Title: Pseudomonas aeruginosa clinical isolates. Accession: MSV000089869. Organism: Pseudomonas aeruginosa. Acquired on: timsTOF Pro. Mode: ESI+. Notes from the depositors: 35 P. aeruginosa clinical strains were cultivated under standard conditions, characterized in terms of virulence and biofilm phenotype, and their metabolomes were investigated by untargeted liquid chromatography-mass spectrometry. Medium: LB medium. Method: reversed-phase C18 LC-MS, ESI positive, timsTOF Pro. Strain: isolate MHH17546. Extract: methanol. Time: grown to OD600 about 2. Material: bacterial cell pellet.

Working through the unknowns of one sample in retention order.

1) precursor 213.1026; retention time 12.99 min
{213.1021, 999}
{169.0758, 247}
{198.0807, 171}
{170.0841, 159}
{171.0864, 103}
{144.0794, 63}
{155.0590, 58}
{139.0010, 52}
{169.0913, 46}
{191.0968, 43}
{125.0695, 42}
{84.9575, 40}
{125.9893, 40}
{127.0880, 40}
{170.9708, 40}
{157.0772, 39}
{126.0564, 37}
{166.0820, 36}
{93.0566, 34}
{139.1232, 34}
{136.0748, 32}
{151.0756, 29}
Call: Ion C13H13N2O+, likely [M+H]+ of C13H12N2O; structure open.

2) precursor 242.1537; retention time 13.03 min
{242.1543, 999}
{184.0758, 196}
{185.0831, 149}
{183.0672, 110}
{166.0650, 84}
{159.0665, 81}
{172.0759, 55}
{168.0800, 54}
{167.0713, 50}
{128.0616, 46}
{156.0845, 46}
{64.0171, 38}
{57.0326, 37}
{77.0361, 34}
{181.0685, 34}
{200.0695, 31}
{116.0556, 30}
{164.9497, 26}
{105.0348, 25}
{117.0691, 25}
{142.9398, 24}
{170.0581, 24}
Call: Candidate ion formulas, none certain: C16H20NO+ (score 0.80, explains 35%). The first would be C16H19NO as [M+H]+. Under C16H20NO+: assigned ions: 184.0758 C12H10NO+, 172.0759 C11H10NO+, 168.0800 C12H10N+, 117.0691 C9H9+, 57.0326 C3H5O+. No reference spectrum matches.

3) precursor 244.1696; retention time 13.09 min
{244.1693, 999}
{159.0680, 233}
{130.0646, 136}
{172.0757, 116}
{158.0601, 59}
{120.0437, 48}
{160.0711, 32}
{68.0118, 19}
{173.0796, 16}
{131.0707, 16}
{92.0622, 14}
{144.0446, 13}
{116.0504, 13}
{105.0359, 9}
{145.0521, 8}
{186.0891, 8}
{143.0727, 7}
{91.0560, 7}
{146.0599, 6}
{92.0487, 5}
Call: Likely HHQ, CCCCCCCc1cc(=O)c2ccccc2[nH]1 (C16H21NO, [M+H]+). Class: Quinolines and derivatives.
Assigned peaks: 116.0504 C8H6N+ | 120.0437 C7H6NO+ | 130.0646 C9H8N+ | 144.0446 C9H6NO+ (*c1cc(=O)c2ccccc2[nH]1) | 158.0601 C10H8NO+ (*Cc1cc(=O)c2ccccc2[nH]1) | 159.0680 C10H9NO+• | 172.0757 C11H10NO+ (*CCc1cc(=O)c2ccccc2[nH]1) | 244.1693 precursor
Possible structures for C16H21NO [M+H]+ (probability): HHQ, CCCCCCCc1cc(=O)c2ccccc2[nH]1: 0.87 | not listed: 0.13

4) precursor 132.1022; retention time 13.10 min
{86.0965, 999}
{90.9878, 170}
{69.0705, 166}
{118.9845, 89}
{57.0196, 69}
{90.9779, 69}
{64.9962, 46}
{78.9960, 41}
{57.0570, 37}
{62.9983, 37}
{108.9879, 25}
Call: [M+H]+ of C6H13NO2; a weak lead is Leucine, CC(C)CC(N)C(=O)O or something close to it. Class: Carboxylic acids and derivatives.
Assigned peaks: 69.0705 C5H9+ (loss of CH5NO2) | 86.0965 C5H12N+ (loss of CH2O2)
Possible structures for C6H13NO2 [M+H]+ (probability): Leucine, CC(C)CC(N)C(=O)O: 0.60 | Isoleucine, CCC(C)C(N)C(=O)O: 0.12 | not listed: 0.28

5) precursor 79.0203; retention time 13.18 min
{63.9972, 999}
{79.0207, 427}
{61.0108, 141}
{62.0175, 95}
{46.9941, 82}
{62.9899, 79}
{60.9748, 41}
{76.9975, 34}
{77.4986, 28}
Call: The ion is C2H7OS+.
Assigned peaks: 46.9941 CH3S+ (loss of CH4O) | 61.0108 C2H5S+ (loss of H2O) | 62.9899 CH3OS+ (loss of CH4) | 79.0207 precursor
Possible structures for C2H6OS [M+H]+ (probability): Dimethyl sulfoxide, C[S+](C)[O-]: 0.09 | 2-Mercaptoethanol, OCCS: 0.07 | methylsulfanyloxymethane, COSC: 0.04 | C=S(C)O: 0.04 | 1-sulfanylethanol, CC(O)S: 0.04 | not listed: 0.72

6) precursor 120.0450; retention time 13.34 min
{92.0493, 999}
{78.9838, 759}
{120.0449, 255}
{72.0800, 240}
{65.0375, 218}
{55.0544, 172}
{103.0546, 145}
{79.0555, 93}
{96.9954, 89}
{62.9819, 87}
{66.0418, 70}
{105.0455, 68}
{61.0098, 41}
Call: The ion is C7H6NO+.

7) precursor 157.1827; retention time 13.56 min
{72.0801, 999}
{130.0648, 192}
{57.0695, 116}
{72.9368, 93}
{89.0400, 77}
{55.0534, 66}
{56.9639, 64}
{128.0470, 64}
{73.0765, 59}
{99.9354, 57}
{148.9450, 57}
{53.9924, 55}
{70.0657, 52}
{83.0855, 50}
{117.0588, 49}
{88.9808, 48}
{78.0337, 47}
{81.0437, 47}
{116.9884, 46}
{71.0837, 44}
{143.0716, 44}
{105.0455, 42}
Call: Formula: undetermined. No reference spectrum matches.

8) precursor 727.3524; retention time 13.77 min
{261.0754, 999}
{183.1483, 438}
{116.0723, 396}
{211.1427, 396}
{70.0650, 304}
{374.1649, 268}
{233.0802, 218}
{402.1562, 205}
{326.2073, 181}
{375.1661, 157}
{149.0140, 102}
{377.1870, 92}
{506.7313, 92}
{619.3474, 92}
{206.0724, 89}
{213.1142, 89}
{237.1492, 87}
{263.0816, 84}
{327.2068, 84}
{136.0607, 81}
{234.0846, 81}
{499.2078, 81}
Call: Small ions: 70.0650 C4H8N+. Formula: undetermined. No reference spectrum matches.

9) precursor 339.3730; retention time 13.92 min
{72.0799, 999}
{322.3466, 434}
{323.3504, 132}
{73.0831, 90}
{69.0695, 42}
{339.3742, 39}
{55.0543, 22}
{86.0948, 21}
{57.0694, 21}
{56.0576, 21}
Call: [M+H]+ of C22H46N2; a weak lead is N'-[(Z)-octadec-9-enyl]butane-1,4-diamine, CCCCCCCCC=CCCCCCCCCNCCCCN or something close to it. Class: Organonitrogen compounds. A better scan would help confirm this.
Assigned peaks: 69.0695 C5H9+ | 72.0799 C4H10N+ | 322.3466 C22H44N+ (loss of NH3) | 339.3742 precursor
Possible structures for C22H46N2 [M+H]+ (probability): N'-[(Z)-octadec-9-enyl]butane-1,4-diamine, CCCCCCCCC=CCCCCCCCCNCCCCN: 0.60 | not listed: 0.40

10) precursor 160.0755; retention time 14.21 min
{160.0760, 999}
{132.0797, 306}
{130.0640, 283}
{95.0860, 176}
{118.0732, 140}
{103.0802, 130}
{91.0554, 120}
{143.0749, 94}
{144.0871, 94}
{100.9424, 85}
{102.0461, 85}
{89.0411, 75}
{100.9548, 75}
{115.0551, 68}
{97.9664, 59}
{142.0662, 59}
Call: The ion is C10H10NO+.

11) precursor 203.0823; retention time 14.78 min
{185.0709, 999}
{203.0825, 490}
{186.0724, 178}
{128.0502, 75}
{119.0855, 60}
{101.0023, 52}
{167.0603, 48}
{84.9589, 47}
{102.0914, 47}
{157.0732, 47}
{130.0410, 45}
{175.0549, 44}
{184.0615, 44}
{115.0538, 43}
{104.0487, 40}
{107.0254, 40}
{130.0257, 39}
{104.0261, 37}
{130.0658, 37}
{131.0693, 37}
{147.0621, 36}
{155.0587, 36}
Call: [M+H]+ of C11H10N2O2; best candidate, uncertain: Vasicinone, O=c1c2ccccc2nc2n1CCC2O. Class: Diazanaphthalenes.
Assigned peaks: 115.0538 C9H7+ (loss of C2H4N2O2) | 119.0855 C9H11+ (loss of C2N2O2) | 128.0502 C9H6N+ (loss of C2H5NO2) | 167.0603 C11H7N2+ (loss of 2 H2O) | 185.0709 C11H9N2O+ (loss of H2O) | 203.0825 precursor
Possible structures for C11H10N2O2 [M+H]+ (probability): Vasicinone, O=c1c2ccccc2nc2n1CCC2O: 0.60 | not listed: 0.40

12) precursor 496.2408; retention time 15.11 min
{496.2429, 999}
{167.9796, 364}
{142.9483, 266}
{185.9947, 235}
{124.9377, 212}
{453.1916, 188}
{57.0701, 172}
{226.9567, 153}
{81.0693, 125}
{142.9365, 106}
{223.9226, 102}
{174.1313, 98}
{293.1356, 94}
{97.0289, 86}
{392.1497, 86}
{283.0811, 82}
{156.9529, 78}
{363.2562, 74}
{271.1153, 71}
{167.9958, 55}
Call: Small ions: 97.0289 C5H5O2+, 81.0693 C6H9+, 57.0701 C4H9+. Formula: undetermined. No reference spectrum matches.

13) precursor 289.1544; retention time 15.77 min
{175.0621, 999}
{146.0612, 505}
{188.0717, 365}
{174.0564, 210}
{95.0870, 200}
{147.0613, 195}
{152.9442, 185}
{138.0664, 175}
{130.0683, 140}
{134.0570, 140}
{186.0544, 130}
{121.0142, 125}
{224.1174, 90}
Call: Ion C16H21N2O3+, likely [M+H]+ of C16H20N2O3; structure open.

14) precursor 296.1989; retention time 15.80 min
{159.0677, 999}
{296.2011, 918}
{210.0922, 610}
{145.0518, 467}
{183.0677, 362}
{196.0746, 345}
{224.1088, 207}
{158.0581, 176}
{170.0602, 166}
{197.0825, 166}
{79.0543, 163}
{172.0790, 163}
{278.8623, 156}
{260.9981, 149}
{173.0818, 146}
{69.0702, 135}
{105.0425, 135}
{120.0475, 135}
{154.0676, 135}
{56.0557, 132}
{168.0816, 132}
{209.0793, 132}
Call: Small ions: 79.0543 C6H7+, 69.0702 C5H9+. Formula: undetermined. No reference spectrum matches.

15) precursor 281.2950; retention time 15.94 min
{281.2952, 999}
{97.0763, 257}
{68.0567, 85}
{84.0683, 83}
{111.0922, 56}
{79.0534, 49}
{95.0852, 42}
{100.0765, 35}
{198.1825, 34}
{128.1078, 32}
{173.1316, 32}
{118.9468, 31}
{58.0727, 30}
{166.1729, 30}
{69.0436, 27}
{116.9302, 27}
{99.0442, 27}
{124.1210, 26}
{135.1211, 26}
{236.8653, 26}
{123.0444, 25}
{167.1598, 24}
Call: Ion C18H37N2+, likely [M+H]+ of C18H36N2; structure open. A better scan would help confirm this.
Assigned peaks: 79.0534 C6H7+ | 95.0852 C7H11+ | 97.0763 C5H9N2+ | 111.0922 C6H11N2+ | 281.2952 precursor
Possible structures for C18H36N2 [M+H]+ (probability): 2-pentadecyl-4,5-dihydro-1H-imidazole, CCCCCCCCCCCCCCCC1=NCCN1: 0.43 | not listed: 0.57

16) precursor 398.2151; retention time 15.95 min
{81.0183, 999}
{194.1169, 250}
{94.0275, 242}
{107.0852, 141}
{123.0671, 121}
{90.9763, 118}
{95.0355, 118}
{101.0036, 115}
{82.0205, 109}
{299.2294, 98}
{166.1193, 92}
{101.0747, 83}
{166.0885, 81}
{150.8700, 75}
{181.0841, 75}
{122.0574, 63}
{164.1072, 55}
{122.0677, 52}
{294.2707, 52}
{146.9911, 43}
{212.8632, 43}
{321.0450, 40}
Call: Small ions: 164.1072 C10H14NO+, 107.0852 C8H11+, 95.0355 C3H3N4+. Formula: undetermined. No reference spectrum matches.

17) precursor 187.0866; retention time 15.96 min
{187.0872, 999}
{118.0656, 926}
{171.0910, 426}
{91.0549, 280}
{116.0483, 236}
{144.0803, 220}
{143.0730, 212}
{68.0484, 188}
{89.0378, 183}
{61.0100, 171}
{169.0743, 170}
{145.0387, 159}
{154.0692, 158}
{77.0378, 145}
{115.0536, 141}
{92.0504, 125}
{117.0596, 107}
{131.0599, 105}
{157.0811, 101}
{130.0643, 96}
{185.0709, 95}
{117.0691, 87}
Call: [M+H]+ of C11H10N2O; best candidate, uncertain: Deoxyvasicinone, O=c1c2ccccc2nc2n1CCC2. A better scan would help confirm this.
Assigned peaks: 77.0378 C6H5+ | 89.0378 C7H5+ (loss of C4H6N2O) | 91.0549 C7H7+ (loss of C4H4N2O) | 92.0504 C6H6N+ (loss of C5H5NO) | 115.0536 C9H7+ (loss of C2H4N2O) | 117.0691 C9H9+ (loss of C2H2N2O) | 118.0656 C8H8N+ (loss of C3H3NO) | 130.0643 C9H8N+ (loss of C2H3NO) | 131.0599 C8H7N2+ (loss of C3H4O) | 143.0730 C10H9N+• | 144.0803 C10H10N+ (loss of HNCO) | 145.0387 C8H5N2O+ (loss of C3H6) | 187.0872 precursor
Possible structures for C11H10N2O [M+H]+ (probability): Deoxyvasicinone, O=c1c2ccccc2nc2n1CCC2: 0.57 | not listed: 0.43

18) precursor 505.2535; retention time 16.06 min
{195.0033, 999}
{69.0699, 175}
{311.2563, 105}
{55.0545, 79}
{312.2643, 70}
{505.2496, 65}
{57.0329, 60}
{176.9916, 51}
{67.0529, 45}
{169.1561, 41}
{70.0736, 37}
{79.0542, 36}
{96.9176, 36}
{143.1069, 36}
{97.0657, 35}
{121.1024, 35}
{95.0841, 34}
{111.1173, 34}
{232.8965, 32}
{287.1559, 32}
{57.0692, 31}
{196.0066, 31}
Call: Probably LPG 16:1, C22H43O9P, as [M+Na]+.
Assigned peaks: 55.0545 C4H7+ | 57.0329 C3H5O+ | 69.0699 C5H9+ | 176.9916 C3H7NaO5P+ | 195.0033 C3H9NaO6P+ | 311.2563 C17H36NaO3+ | 505.2496 precursor

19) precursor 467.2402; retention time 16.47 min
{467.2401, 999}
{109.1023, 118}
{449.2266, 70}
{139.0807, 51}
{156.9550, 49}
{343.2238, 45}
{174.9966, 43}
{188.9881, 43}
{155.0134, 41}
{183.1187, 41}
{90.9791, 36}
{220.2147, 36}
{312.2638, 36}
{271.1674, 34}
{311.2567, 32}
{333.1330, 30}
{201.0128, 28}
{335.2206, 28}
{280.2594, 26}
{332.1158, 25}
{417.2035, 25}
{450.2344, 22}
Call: Ion formula probably C26H36NaO6+.

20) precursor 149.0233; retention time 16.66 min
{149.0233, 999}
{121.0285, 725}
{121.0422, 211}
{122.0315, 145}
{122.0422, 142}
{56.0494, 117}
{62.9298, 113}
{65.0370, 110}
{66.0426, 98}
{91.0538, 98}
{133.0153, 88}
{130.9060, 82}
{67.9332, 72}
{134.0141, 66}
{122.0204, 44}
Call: The ion is C8H5O3+.

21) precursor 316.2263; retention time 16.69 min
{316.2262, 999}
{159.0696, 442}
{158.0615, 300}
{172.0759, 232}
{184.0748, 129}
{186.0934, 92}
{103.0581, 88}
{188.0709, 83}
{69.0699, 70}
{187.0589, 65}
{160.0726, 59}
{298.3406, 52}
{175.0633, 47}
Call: Ion formula probably C20H30NO2+. Another ion of the same compound would help confirm this.

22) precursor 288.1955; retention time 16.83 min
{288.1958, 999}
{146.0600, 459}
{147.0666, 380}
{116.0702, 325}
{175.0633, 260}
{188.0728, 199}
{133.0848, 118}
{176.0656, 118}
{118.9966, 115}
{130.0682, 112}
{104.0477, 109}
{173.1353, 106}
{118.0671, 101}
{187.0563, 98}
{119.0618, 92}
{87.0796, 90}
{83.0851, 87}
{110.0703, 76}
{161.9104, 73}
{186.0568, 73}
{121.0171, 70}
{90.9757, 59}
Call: The ion is C18H26NO2+.
